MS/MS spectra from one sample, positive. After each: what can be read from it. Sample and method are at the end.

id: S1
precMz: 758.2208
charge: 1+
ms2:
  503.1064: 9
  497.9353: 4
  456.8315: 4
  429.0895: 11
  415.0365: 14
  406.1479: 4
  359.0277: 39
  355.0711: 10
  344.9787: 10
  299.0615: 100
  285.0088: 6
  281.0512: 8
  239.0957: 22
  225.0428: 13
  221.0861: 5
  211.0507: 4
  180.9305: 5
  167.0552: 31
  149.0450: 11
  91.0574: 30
Likely siloxane background ion. (p = 0.95). Retention time: 441 s.

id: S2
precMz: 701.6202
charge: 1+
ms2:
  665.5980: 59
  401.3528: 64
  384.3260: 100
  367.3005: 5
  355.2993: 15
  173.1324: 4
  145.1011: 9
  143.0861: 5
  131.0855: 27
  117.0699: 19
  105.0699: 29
Tentatively CCCCCCC(O)CCCCCCCCCCC(=O)NCc1cccc(CNC(=O)CCCCCCCCCCC(O)CCCCCC)c1 or a related isomer (C44H80N2O4, [M+H]+). Class: Fatty Acyls. (p = 0.53). Retention time: 445 s.
Assigned peaks: 665.5980 = C44H77N2O2+ loss of 2 H2O; 401.3528 = C26H45N2O+; 384.3260 = C26H42NO+; 367.3005 = C26H39O+; 355.2993 = C25H39O+; 173.1324 = C13H17+; 145.1011 = C11H13+; 143.0861 = C11H11+; 131.0855 = C10H11+; 117.0699 = C9H9+; 105.0699 = C8H9+
Ranked candidates for C44H80N2O4 [M+H]+: CCCCCCC(O)CCCCCCCCCCC(=O)NCc1cccc(CNC(=O)CCCCCCCCCCC(O)CCCCCC)c1: 53%; other: 47%

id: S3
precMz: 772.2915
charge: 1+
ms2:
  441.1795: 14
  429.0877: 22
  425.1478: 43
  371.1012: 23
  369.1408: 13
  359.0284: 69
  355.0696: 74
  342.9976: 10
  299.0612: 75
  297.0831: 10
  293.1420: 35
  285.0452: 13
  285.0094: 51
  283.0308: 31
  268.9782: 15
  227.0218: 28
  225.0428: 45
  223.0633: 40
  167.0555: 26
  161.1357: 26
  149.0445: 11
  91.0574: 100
Likely siloxane background ion. (p = 0.95). Retention time: 446 s.

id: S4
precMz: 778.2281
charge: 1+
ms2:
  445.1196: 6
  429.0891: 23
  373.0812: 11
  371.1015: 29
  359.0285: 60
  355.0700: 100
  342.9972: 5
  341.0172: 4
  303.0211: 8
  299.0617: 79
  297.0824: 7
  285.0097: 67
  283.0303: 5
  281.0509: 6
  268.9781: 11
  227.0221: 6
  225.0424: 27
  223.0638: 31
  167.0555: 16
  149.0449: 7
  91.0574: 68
Likely siloxane background ion. (p = 0.95). Retention time: 448 s.

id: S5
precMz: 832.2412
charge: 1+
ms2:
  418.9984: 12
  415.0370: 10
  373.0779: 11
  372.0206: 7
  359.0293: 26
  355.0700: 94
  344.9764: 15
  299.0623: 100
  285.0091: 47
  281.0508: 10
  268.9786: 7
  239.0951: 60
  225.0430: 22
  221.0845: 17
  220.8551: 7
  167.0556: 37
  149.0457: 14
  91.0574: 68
Likely siloxane background ion. (p = 0.95). Retention time: 452 s.

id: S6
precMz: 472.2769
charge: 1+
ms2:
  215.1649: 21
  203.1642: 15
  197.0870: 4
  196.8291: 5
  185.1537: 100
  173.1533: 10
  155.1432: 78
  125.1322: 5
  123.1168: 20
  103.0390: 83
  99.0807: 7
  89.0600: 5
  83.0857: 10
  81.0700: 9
C20H42NO11+; most likely C20H38O11 as [M+NH4]+. No structure assigned. (p = 0.86). Retention time: 452 s.
Assigned peaks: 215.1649 = C12H23O3+; 203.1642 = C11H23O3+; 185.1537 = C11H21O2+; 173.1533 = C10H21O2+; 155.1432 = C10H19O+; 125.1322 = C9H17+; 123.1168 = C9H15+; 103.0390 = C4H7O3+; 99.0807 = C6H11O+; 89.0600 = C4H9O2+; 83.0857 = C6H11+; 81.0700 = C6H9+

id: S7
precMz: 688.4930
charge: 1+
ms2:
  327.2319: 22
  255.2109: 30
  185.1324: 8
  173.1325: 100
Tentatively CC(C)c1ccc2c(c1)CCC1C(C)(C(=O)OCCOCCOC(=O)C3(C)CCCC4(C)c5ccc(C(C)C)cc5CCC34)CCCC21C (C44H62O5, [M+NH4]+). Class: Prenol lipids. (p = 0.51). Retention time: 452 s.
Assigned peaks: 327.2319 = C22H31O2+; 255.2109 = C19H27+; 185.1324 = C14H17+; 173.1325 = C13H17+
Ranked candidates for C44H62O5 [M+NH4]+: CC(C)c1ccc2c(c1)CCC1C(C)(C(=O)OCCOCCOC(=O)C3(C)CCCC4(C)c5ccc(C(C)C)cc5CCC34)CCCC21C: 51%; CC(C)c1ccc2c(c1)CCC1CC(C)(C(=O)OCCOCCOC(=O)C3(C)CCC4(C)c5ccc(C(C)C)cc5CCC4C3)CCC21C: 10%; other: 39%

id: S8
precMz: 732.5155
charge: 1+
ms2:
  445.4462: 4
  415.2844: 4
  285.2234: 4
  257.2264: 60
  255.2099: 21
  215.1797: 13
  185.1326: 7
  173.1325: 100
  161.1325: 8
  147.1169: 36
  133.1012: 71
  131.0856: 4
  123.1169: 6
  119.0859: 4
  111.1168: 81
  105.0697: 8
Tentatively CC(C)c1ccc2c(c1)CCC1C(C)(C(=O)OCCOCCOCCOC(=O)C3(C)CCCC4(C)c5ccc(C(C)C)cc5CCC34)CCCC21C (C46H66O6, [M+NH4]+). (p = 0.58). Retention time: 453 s.
Assigned peaks: 415.2844 = C26H39O4+; 257.2264 = C19H29+; 255.2099 = C19H27+; 215.1797 = C16H23+; 185.1326 = C14H17+; 173.1325 = C13H17+; 161.1325 = C12H17+; 147.1169 = C11H15+; 131.0856 = C10H11+; 123.1169 = C9H15+; 119.0859 = C9H11+; 111.1168 = C8H15+; 105.0697 = C8H9+
Ranked candidates for C46H66O6 [M+NH4]+: CC(C)c1ccc2c(c1)CCC1C(C)(C(=O)OCCOCCOCCOC(=O)C3(C)CCCC4(C)c5ccc(C(C)C)cc5CCC34)CCCC21C: 58%; CC(C)c1ccc2c(c1)CCC1C(C)(C(=O)OCC(O)CCC(O)COC(=O)C3(C)CCCC4(C)c5ccc(C(C)C)cc5CCC34)CCCC21C: 4%; other: 38%

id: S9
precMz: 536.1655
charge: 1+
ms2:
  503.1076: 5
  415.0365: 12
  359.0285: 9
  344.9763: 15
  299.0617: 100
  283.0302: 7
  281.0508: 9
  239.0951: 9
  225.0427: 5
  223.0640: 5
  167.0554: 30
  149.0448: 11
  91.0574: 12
Likely siloxane background ion. (p = 0.95). Retention time: 453 s.

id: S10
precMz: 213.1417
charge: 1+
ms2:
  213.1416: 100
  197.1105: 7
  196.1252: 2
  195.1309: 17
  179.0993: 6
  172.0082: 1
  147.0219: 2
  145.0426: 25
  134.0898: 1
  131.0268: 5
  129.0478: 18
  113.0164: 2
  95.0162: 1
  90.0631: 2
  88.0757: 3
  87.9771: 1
Losses from the precursor: H2O to 195.1309. Retention time: 458 s.

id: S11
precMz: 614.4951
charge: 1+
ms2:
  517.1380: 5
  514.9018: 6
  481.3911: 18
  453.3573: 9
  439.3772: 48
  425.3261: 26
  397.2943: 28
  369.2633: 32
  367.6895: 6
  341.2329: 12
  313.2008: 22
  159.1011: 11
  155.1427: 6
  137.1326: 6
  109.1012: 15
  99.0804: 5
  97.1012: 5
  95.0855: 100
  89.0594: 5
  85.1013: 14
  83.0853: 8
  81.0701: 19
Ion formula probably C35H68NO7+. Retention time: 463 s.
Assigned peaks: 453.3573 = C27H49O5+ loss of C8H19NO2; 439.3772 = C27H51O4+ loss of C8H17NO3; 425.3261 = C25H45O5+ loss of C10H23NO2; 397.2943 = C23H41O5+; 369.2633 = C21H37O5+; 341.2329 = C19H33O5+; 313.2008 = C17H29O5+; 159.1011 = C8H15O3+; 155.1427 = C10H19O+; 137.1326 = C10H17+; 109.1012 = C8H13+; 99.0804 = C6H11O+; 97.1012 = C7H13+; 95.0855 = C7H11+; 85.1013 = C6H13+; 83.0853 = C6H11+; 81.0701 = C6H9+

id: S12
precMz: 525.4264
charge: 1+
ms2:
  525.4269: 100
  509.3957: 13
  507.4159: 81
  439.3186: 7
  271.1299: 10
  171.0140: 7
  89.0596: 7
Losses from the precursor: H2O to 507.4159. Candidate ion formulas, none certain: C30H57N2O5+ (score 0.97, explains 58%). The first would be C30H56N2O5 as [M+H]+. Assuming C30H57N2O5+: fragment formulas: 509.3957 C29H53N2O5+, 507.4159 C30H55N2O4+, 439.3186 C24H43N2O5+, 271.1299 C12H19N2O5+. Retention time: 464 s.

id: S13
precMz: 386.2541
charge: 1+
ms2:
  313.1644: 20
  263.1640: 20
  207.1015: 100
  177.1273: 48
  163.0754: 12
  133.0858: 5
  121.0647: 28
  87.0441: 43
Likely Cc1cc(CCC(=O)OCCOCCOCCO)cc(C(C)(C)C)c1O (C20H32O6, [M+NH4]+). Class: Benzene and substituted derivatives. (p = 0.80). Retention time: 465 s.
Assigned peaks: 313.1644 = C16H25O6+ from *c1cc(CCC(=O)OCCOCCOCCO)cc(C)c1O; 207.1015 = C12H15O3+ loss of C8H21NO3; 177.1273 = C12H17O+ from *Cc1cc(C)c(O)c(C(C)(C)C)c1; 163.0754 = C10H11O2+; 121.0647 = C8H9O+; 87.0441 = C4H7O2+
Ranked candidates for C20H32O6 [M+NH4]+: Cc1cc(CCC(=O)OCCOCCOCCO)cc(C(C)(C)C)c1O: 80%; other: 20%

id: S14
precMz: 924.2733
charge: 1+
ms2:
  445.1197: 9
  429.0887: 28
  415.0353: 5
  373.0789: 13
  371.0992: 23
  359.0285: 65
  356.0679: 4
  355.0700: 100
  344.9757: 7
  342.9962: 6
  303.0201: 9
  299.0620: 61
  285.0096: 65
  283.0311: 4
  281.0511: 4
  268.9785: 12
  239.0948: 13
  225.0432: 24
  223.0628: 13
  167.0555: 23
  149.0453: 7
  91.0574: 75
Likely siloxane background ion. (p = 0.95). Retention time: 468 s.

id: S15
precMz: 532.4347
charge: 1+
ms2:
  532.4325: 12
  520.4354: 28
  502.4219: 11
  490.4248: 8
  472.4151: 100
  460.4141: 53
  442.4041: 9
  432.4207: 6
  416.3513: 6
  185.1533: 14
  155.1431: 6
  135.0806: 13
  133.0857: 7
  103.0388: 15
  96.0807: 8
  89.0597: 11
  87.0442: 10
Ion formula probably C33H58NO4+. (p = 0.60). Retention time: 471 s.
Assigned peaks: 532.4325 = precursor; 490.4248 = C31H56NO3+ loss of C2H2O; 472.4151 = C31H54NO2+ loss of C2H4O2; 460.4141 = C30H54NO2+ loss of C3H4O2; 442.4041 = C30H52NO+ loss of C3H6O3; 432.4207 = C29H54NO+ loss of C4H4O3; 416.3513 = C27H46NO2+ loss of C6H12O2; 185.1533 = C11H21O2+; 155.1431 = C10H19O+; 135.0806 = C9H11O+; 103.0388 = C4H7O3+; 96.0807 = C6H10N+; 87.0442 = C4H7O2+

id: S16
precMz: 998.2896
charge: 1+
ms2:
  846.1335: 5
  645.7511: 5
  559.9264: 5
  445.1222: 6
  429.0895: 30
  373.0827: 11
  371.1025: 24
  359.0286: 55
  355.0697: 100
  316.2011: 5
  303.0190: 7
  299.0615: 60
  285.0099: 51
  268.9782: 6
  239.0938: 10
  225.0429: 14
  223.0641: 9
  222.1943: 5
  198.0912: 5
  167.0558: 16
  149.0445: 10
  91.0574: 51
Likely siloxane background ion. (p = 0.95). Retention time: 472 s.

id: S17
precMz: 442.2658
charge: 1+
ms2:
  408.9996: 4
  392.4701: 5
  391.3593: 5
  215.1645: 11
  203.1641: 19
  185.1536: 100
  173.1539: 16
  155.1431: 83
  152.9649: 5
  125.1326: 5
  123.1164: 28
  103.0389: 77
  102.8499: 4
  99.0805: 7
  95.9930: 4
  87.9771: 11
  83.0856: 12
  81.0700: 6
C19H40NO10+; most likely C19H36O10 as [M+NH4]+. No structure assigned. (p = 0.85). Retention time: 473 s.
Assigned peaks: 215.1645 = C12H23O3+; 203.1641 = C11H23O3+; 185.1536 = C11H21O2+; 173.1539 = C10H21O2+; 155.1431 = C10H19O+; 125.1326 = C9H17+; 123.1164 = C9H15+; 103.0389 = C4H7O3+; 99.0805 = C6H11O+; 83.0856 = C6H11+; 81.0700 = C6H9+

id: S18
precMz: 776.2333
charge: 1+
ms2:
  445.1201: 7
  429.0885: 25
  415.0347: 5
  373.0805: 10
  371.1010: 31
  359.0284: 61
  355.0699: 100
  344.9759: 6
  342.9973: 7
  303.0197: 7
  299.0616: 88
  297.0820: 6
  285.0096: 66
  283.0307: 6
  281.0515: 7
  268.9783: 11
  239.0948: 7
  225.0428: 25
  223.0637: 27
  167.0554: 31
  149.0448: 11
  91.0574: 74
Likely siloxane background ion. (p = 0.95). Retention time: 473 s.

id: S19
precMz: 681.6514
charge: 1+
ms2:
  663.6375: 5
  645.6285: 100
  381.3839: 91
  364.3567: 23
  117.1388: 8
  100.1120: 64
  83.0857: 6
Tentatively CCCCCCC(O)CCCCCCCCCCC(=O)NCCCCCCNC(=O)CCCCCCCCCCC(O)CCCCCC or a related isomer (C42H84N2O4, [M+H]+). Class: Fatty Acyls. (p = 0.59). Retention time: 473 s.
Assigned peaks: 663.6375 = C42H83N2O3+ loss of H2O; 645.6285 = C42H81N2O2+ loss of 2 H2O; 381.3839 = C24H49N2O+; 364.3567 = C24H46NO+; 117.1388 = C6H17N2+; 100.1120 = C6H14N+; 83.0857 = C6H11+
Ranked candidates for C42H84N2O4 [M+H]+: CCCCCCC(O)CCCCCCCCCCC(=O)NCCCCCCNC(=O)CCCCCCCCCCC(O)CCCCCC: 59%; other: 41%

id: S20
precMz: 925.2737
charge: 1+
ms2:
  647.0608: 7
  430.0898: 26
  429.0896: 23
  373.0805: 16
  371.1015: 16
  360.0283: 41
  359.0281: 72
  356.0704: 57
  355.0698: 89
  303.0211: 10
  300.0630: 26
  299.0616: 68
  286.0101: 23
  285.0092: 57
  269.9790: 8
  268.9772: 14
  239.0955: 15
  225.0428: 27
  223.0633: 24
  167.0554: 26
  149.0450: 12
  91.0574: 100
Likely siloxane background ion. (p = 0.95). Retention time: 475 s.

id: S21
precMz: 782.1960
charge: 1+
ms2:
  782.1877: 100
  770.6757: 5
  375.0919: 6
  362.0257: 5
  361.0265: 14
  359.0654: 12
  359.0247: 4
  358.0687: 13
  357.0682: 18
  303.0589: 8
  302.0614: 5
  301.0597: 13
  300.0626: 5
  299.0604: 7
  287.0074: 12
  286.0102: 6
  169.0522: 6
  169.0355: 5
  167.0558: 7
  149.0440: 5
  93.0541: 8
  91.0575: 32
By mass alone: 93.0541 C3H9O3+. Retention time: 475 s.

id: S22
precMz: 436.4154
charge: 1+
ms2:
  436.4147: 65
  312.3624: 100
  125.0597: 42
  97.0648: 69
Candidate ion formulas, none certain: C28H54NO2+ (score 0.90, explains 95%). Assuming C28H54NO2+: fragments: 312.3624 C21H46N+, 125.0597 C7H9O2+, 97.0648 C6H9O+. Retention time: 476 s.

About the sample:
Mass spectrometer: Q Exactive
Method: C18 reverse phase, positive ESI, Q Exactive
Run type: blank
Project: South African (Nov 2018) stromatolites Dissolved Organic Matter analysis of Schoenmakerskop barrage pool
